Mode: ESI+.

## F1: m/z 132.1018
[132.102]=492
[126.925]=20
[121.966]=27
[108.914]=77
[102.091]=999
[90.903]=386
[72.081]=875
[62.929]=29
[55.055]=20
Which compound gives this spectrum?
Precursor loses CH2O to 102.091, C2H4O2 to 72.081. C6H14NO2+; most likely C6H13NO2 as [M+H]+. No structure assigned. It comes off at 14.1 min.

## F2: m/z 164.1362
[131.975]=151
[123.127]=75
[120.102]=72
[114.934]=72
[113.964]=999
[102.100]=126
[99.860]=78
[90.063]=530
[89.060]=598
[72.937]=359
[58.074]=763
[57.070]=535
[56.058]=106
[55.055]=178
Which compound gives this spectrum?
Unassigned. It comes off at 14.1 min.

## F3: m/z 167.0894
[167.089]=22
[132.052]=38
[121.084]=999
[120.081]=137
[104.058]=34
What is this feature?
Precursor loses CH2O2 to 121.084. Ion formula C9H12NO2+; adduct and structure open. What was isolated is the M+1 isotope of that ion. It comes off at 14.1 min.

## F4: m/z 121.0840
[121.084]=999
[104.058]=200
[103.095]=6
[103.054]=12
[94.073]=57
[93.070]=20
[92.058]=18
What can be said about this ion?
Precursor loses NH3 to 104.058, HCN to 94.073. Ion formula C8H10N+; adduct and structure open. What was isolated is the M+1 isotope of that ion. It comes off at 14.1 min.

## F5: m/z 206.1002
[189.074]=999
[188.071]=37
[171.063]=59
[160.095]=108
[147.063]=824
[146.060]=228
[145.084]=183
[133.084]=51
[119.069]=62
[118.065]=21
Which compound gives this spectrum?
Precursor loses NH3 to 189.074, CH2O2 to 160.095. Ion formula C11H13N2O2+; adduct and structure open. What was isolated is the M+1 isotope of that ion. It comes off at 14.2 min.

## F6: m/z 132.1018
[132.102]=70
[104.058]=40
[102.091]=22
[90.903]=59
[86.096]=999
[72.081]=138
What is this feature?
Precursor loses CH2O2 to 86.096, C2H4O2 to 72.081. C6H14NO2+; most likely C6H13NO2 as [M+H]+. No structure assigned. Class: Carboxylic acids and derivatives. It comes off at 14.2 min.
Structure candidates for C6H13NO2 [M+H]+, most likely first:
  Leucine, CC(C)CC(N)C(=O)O, p=0.08
  Isoleucine, CCC(C)C(N)C(=O)O, p=0.03
  something else, p=0.89

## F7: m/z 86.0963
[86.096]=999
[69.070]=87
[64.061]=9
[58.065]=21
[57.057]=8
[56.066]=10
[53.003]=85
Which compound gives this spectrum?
Precursor loses NH3 to 69.070, C2H4 to 58.065. C5H12N+; most likely C5H11N as [M+H]+. No structure assigned. It comes off at 14.3 min.
Structure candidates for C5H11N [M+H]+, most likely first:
  pentan-2-imine, CCCC(C)=N, p=0.07
  Piperidine, C1CCNCC1, p=0.07
  something else, p=0.86

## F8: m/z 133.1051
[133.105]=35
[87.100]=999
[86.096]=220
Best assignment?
Precursor loses CH2O2 to 87.100. Ion formula C6H14NO2+; adduct and structure open. What was isolated is the M+1 isotope of that ion. It comes off at 14.3 min.

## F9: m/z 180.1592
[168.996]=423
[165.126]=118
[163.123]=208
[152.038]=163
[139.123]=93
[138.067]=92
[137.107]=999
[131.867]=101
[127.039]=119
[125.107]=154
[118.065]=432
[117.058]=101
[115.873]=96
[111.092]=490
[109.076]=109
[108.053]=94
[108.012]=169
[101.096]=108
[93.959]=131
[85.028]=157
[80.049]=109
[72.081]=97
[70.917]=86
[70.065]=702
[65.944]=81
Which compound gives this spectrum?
Unknown. It comes off at 14.3 min.

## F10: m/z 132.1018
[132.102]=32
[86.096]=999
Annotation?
Precursor loses CH2O2 to 86.096. C6H14NO2+; most likely C6H13NO2 as [M+H]+. No structure assigned. Class: Carboxylic acids and derivatives. It comes off at 14.3 min.
Structure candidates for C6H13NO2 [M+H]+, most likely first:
  Leucine, CC(C)CC(N)C(=O)O, p=0.27
  Isoleucine, CCC(C)C(N)C(=O)O, p=0.05
  something else, p=0.68

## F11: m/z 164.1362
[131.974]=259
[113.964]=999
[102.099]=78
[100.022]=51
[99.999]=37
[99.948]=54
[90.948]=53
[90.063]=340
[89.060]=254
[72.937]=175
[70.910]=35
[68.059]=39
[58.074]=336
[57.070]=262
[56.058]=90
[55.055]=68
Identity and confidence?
No confident match or formula. It comes off at 14.3 min.

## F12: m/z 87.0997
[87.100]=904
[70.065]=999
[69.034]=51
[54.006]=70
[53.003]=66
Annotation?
Tentative composition C5H12N+. What was isolated is the M+1 isotope of that ion. It comes off at 14.4 min.

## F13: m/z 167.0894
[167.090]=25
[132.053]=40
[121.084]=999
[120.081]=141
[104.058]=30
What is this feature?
Precursor loses CH2O2 to 121.084. Ion formula C9H12NO2+; adduct and structure open. What was isolated is the M+1 isotope of that ion. It comes off at 14.4 min.

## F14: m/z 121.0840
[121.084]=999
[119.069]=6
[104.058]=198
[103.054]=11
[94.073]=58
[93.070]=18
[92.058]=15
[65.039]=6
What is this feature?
Precursor loses NH3 to 104.058, HCN to 94.073. Ion formula C8H10N+; adduct and structure open. What was isolated is the M+1 isotope of that ion. It comes off at 14.4 min.

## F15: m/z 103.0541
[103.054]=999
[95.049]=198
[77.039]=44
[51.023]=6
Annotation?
Ion formula C8H7+; adduct and structure open. May be an in-source fragment. It comes off at 14.4 min.

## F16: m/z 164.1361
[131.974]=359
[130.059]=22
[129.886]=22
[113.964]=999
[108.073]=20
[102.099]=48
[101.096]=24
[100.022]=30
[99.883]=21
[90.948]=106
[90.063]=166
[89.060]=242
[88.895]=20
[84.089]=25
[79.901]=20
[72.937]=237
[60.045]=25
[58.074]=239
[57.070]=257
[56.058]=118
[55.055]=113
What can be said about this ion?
No confident match or formula. It comes off at 14.5 min.

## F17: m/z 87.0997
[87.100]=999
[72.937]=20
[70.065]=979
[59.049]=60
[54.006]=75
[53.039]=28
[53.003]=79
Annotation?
Tentative composition C5H12N+. What was isolated is the M+1 isotope of that ion. It comes off at 14.5 min.

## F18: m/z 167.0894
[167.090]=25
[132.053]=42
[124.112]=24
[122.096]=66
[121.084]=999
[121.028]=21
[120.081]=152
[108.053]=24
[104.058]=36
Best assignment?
Precursor loses CH2O2 to 121.084. Ion formula C9H12NO2+; adduct and structure open. What was isolated is the M+1 isotope of that ion. It comes off at 14.5 min.

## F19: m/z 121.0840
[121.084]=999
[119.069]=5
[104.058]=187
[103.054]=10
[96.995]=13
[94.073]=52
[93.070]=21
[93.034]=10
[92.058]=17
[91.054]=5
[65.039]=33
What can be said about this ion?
Precursor loses NH3 to 104.058, HCN to 94.073. Tentative composition C8H10N+. What was isolated is the M+1 isotope of that ion. It comes off at 14.5 min.

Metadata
Source: Mus musculus
Instrument: Thermo Exactive Plus Orbitrap
Sample metadata: genotype: wild type; material: bone marrow-derived macrophages; time: 9 h; treatment: medium control (no LPS, complete medium); method: HILIC, positive mode; chromatography: HILIC; XBridge BEH Amide (150 x 2.1mm, 2.5um)
Title: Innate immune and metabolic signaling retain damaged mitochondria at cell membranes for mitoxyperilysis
